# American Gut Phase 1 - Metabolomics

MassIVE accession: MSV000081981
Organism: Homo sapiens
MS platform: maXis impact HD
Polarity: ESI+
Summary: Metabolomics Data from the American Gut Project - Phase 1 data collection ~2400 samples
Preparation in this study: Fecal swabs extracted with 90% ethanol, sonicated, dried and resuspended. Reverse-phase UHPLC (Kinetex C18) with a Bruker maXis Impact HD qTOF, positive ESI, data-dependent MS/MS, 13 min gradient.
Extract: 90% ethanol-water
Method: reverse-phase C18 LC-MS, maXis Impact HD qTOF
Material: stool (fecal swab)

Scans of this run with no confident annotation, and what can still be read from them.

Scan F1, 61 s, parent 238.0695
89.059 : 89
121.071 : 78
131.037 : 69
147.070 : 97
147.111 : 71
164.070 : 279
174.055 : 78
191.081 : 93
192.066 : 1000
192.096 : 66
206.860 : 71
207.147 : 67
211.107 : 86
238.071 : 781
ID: Ion formula probably C11H12NO5+. This scan alone may not settle the call.

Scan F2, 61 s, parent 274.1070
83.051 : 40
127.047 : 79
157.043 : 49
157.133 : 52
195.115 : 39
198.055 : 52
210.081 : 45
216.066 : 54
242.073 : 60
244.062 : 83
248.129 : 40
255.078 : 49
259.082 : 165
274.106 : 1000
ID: Ion formula probably C15H16NO4+.

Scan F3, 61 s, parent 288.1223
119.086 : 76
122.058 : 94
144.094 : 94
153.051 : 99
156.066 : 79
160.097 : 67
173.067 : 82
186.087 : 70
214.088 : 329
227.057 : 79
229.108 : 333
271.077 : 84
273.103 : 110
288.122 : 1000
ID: Ion formula probably C16H18NO4+.

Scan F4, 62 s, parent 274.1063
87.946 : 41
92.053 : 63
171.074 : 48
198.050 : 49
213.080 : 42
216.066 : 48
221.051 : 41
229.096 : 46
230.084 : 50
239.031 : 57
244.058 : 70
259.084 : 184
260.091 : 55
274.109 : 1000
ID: Formula: undetermined. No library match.

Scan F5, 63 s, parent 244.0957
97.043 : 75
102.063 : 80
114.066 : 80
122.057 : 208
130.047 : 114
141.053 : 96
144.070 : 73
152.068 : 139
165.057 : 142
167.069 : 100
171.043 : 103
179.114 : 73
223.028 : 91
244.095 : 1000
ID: Ion formula probably C14H14NO3+. This scan alone may not settle the call.

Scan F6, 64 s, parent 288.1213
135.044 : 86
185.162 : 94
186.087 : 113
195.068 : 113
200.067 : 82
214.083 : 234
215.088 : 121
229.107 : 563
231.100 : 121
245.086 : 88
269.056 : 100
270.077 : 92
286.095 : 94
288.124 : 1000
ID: Formula: undetermined. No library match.

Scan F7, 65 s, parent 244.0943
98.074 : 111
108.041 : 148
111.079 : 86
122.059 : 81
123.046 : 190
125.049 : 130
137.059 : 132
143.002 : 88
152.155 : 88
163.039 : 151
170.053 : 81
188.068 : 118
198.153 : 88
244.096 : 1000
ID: Formula: undetermined. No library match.

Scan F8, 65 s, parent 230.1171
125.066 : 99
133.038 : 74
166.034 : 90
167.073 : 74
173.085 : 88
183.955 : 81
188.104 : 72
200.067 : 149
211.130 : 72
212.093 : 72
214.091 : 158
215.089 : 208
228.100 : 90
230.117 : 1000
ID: Ion formula probably C14H16NO2+.

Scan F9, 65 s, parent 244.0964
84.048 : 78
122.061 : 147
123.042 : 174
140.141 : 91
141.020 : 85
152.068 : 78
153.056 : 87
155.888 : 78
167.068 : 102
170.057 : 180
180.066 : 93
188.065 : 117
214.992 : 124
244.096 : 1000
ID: Ion formula probably C14H14NO3+. This scan alone may not settle the call.

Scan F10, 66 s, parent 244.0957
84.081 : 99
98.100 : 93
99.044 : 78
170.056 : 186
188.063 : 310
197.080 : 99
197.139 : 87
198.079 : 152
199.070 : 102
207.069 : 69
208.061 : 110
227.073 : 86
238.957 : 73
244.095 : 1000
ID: Fragments with one fitting formula: 99.044 C5H7O2+. Formula: undetermined. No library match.

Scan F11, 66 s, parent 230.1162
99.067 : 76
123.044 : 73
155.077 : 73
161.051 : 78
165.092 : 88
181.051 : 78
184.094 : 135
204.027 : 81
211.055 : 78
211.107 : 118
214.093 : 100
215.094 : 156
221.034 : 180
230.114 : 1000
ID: Fragments with one fitting formula: 123.044 C7H7O2+. Formula: undetermined. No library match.

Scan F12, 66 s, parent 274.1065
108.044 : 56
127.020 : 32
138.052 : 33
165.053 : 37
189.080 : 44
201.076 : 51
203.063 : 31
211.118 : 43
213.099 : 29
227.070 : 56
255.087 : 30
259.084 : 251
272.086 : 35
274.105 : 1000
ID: Ion formula probably C15H16NO4+.

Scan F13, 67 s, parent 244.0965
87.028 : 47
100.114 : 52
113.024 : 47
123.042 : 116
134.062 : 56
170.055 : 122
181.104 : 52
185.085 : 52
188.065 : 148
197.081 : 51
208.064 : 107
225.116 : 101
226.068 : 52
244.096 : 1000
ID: Ion formula probably C14H14NO3+. This scan alone may not settle the call.

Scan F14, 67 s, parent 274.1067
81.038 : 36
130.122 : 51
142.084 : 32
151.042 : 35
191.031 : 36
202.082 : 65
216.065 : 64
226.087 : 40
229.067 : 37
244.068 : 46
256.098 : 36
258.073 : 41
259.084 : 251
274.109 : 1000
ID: Tentative formulas, best first: C15H16NO4+ (score 0.64, explains 28%). Top candidate: [M+H]+ of C15H15NO4. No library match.

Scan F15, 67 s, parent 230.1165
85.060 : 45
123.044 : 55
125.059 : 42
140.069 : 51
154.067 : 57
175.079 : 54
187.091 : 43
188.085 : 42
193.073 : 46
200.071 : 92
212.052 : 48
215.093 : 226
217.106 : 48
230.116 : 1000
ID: The ion is C14H16NO2+. This scan alone may not settle the call.

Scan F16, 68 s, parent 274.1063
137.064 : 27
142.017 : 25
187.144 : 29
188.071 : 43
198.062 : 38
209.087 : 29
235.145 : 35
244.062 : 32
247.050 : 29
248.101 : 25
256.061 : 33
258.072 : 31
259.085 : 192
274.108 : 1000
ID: Ion formula probably C15H16NO4+. This scan alone may not settle the call.

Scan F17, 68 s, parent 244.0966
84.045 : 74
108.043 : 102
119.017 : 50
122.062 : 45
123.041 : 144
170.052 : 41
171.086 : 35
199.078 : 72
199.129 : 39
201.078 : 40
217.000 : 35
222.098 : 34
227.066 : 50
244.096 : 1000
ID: Ion formula probably C14H14NO3+. This scan alone may not settle the call.

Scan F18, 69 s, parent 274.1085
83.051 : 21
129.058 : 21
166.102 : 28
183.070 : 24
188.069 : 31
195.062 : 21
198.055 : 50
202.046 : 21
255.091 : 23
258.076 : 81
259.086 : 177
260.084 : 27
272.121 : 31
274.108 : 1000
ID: Formula: undetermined. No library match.

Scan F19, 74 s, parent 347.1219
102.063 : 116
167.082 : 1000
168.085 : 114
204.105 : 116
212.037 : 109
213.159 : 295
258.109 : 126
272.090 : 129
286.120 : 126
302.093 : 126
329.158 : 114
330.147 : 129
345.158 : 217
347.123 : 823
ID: Precursor loses C2H5NO2 to 272.090. Fragments with one fitting formula: 167.082 C8H11N2O2+. Formula: undetermined. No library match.

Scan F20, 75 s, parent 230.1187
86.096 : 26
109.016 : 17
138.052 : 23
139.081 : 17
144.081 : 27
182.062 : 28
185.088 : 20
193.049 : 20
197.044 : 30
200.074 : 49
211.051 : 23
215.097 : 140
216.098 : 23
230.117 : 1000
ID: Fragments with one fitting formula: 144.081 C10H10N+. Formula: undetermined. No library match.

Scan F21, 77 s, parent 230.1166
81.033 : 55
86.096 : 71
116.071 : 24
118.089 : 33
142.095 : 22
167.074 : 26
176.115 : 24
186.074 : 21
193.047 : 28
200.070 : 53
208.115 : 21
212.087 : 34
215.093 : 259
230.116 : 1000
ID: Ion formula probably C14H16NO2+. Estimated probability 0.61.
Annotated peaks: 81.033 C5H5O+; 116.071 C5H10NO2+; 200.070 C12H10NO2+ loss of C2H6; 215.093 C13H13NO2+•; 230.116 C14H16NO2+ (precursor)

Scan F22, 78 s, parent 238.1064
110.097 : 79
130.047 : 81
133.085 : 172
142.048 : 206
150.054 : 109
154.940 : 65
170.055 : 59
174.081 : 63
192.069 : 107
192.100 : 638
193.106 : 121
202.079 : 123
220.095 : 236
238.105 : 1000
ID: Precursor loses H2O to 220.095, CH2O2 to 192.100. Fragments with one fitting formula: 170.055 C6H8N3O3+. Formula: undetermined. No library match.

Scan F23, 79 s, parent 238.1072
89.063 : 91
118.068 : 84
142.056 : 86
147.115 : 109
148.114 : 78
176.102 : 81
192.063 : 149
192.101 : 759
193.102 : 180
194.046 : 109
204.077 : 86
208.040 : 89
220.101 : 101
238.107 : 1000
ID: The ion is C12H16NO4+.

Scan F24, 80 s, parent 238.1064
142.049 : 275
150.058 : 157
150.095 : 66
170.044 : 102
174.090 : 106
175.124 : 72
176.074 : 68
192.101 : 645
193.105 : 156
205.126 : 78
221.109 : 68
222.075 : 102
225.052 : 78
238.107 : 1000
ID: The ion is C12H16NO4+. This scan alone may not settle the call.

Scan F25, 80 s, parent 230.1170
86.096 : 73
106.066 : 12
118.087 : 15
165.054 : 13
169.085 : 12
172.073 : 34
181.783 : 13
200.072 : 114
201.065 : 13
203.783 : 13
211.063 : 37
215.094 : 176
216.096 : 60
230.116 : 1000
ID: Ion formula probably C14H16NO2+.

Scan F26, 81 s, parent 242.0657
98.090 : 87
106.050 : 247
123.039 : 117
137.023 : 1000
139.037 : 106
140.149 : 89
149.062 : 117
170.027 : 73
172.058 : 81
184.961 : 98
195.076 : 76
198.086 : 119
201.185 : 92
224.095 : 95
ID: Likely formula C10H11NO6 ([M+H]+, ion C10H12NO6+). Estimated probability 0.86.
Structure candidates for C10H11NO6 [M+H]+, most likely first: N-(2,3-Dihydroxybenzoyl)-serine, O=C(NC(CO)C(=O)O)c1cccc(O)c1O: 0.47; 2-[(2,4-dihydroxybenzoyl)amino]-3-hydroxypropanoic acid, O=C(NC(CO)C(=O)O)c1ccc(O)cc1O: 0.06; 2-[(3,4-dihydroxybenzoyl)amino]-3-hydroxypropanoic acid, O=C(NC(CO)C(=O)O)c1ccc(O)c(O)c1: 0.03; none of these: 0.44
Annotated peaks: 106.050 C3H8NO3+; 137.023 C7H5O3+

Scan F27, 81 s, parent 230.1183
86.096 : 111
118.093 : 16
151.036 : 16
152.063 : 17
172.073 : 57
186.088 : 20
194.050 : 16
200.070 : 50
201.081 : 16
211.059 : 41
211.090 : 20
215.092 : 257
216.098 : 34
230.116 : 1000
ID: Ion formula probably C14H16NO2+. This scan alone may not settle the call.

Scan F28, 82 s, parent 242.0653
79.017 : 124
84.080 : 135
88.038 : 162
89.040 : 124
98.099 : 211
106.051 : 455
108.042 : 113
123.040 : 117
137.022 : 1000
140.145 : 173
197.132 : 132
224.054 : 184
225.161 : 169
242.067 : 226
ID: Likely formula C10H11NO6 ([M+H]+, ion C10H12NO6+).

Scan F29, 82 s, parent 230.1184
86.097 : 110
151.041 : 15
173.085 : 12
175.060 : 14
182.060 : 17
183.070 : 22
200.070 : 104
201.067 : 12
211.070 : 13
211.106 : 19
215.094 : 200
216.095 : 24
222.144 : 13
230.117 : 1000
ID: Ion formula probably C14H16NO2+. This scan alone may not settle the call. Estimated probability 0.85.
Structure candidates for C14H15NO2 [M+H]+, most likely first: acequinoline, COc1ccc2c(C)c(C(C)=O)c(C)nc2c1: 0.11; 8-methoxy-2,4-dimethyl-2H,3H-furo[3,2-c]quinolin-5-ium, COc1ccc2nc(C)c3c(c2c1)OC(C)C3: 0.05; 6-methoxy-2,4-dimethyl-2,3-dihydrofuro[3,2-c]quinoline, COc1cccc2c3c(c(C)nc12)CC(C)O3: 0.05; none of these: 0.79
Annotated peaks: 182.060 C12H8NO+ loss of C2H8O; 200.070 C12H10NO2+ loss of C2H6; 215.094 C13H13NO2+•; 230.117 C14H16NO2+ (precursor)
